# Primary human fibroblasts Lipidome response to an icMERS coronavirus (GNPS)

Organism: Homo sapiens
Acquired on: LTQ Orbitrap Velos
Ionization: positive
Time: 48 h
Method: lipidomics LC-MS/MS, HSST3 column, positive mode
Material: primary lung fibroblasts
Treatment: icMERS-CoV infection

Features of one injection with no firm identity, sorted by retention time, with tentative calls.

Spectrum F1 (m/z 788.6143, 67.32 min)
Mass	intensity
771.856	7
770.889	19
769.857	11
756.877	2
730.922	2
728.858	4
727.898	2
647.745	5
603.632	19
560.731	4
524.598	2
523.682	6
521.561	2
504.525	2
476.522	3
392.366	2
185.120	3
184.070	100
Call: Ion formula probably C44H87NO8P+.

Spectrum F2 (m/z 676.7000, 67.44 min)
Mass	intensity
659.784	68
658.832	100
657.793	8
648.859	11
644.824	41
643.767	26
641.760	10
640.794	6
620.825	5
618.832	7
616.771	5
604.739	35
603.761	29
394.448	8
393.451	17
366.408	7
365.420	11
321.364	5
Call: Reads as inorganic or metal-containing ion. (p = 0.65)

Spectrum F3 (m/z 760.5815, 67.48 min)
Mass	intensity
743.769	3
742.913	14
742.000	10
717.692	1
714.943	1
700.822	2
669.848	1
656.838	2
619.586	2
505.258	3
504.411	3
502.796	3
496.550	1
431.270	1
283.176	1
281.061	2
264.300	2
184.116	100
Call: Ion formula probably C42H83NO8P+. A better scan would help confirm this. Some main peaks are unassigned, so the spectrum may be mixed.

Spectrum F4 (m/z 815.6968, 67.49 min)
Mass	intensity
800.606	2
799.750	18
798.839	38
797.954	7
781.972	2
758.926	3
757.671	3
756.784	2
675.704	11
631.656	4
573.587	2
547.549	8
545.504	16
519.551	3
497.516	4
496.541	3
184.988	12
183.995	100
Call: Ion formula probably C47H96N2O6P+.

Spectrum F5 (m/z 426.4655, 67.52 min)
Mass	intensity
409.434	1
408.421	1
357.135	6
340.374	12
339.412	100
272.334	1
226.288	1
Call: Ion formula probably C28H60NO+. Some main peaks are unassigned, so the spectrum may be mixed.

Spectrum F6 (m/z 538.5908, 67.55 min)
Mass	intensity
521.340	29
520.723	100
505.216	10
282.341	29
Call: Ion formula probably C36H76NO+.

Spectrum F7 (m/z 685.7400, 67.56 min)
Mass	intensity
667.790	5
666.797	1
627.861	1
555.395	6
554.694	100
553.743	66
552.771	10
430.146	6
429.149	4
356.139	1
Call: Reads as inorganic or metal-containing ion. A better scan would help confirm this. (p = 0.70)

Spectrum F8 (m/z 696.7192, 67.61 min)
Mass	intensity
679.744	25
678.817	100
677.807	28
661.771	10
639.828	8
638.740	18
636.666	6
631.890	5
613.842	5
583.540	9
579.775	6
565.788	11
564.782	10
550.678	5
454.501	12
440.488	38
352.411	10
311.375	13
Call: Reads as inorganic or metal-containing ion. (p = 0.65)
